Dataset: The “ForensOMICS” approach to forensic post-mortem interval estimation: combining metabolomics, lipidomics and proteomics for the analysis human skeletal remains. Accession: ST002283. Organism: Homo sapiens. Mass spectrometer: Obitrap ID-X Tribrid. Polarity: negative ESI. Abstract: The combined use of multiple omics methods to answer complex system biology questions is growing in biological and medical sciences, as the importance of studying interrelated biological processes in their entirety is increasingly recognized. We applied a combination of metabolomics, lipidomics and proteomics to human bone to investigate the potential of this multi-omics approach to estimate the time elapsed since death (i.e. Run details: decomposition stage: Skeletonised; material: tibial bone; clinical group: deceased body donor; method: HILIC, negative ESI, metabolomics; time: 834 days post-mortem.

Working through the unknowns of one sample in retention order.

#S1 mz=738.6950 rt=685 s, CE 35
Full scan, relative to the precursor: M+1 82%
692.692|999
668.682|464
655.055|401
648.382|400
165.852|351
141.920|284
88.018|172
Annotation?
Tentative composition C46H92NO5-. Some main peaks are unassigned, so the spectrum may be mixed.

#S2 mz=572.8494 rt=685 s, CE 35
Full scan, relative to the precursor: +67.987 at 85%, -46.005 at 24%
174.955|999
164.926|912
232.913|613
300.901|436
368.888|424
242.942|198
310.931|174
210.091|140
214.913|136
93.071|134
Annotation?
Reads as inorganic or metal-containing ion.

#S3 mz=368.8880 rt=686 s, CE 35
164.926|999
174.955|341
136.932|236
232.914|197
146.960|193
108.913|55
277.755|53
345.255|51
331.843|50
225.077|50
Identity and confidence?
Reads as inorganic or metal-containing ion. The spectrum may be mixed.

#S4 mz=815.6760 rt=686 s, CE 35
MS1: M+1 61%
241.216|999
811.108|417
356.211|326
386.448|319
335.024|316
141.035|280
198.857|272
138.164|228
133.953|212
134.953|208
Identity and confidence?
Tentative composition C51H91O7-.

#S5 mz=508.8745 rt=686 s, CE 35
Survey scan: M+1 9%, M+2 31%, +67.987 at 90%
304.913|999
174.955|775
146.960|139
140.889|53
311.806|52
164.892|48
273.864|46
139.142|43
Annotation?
Reads as inorganic or metal-containing ion.

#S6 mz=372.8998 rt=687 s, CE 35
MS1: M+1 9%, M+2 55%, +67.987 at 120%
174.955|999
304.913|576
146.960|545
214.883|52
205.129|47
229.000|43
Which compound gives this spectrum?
Reads as inorganic or metal-containing ion.

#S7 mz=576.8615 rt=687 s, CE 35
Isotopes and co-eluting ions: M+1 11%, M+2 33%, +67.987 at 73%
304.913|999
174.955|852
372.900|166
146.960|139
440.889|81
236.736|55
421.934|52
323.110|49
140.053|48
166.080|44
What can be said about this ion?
Reads as inorganic or metal-containing ion.

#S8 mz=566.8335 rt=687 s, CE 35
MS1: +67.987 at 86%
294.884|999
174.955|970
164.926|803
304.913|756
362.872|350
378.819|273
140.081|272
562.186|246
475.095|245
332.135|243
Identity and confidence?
Reads as inorganic or metal-containing ion.
